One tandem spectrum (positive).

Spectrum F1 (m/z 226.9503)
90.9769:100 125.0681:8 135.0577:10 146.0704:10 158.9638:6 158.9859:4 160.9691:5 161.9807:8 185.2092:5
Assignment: Reads as inorganic or metal-containing ion. Estimated probability 0.65. tR 605 s.

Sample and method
Source: Homo sapiens
Mass spectrometer: maXis
Preparation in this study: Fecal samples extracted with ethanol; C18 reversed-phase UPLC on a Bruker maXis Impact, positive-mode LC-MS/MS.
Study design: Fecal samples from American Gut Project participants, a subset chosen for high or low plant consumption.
Material: feces
Extract: ethanol
Method: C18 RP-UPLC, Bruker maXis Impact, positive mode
Data set: AGP high/low plant consumption subset
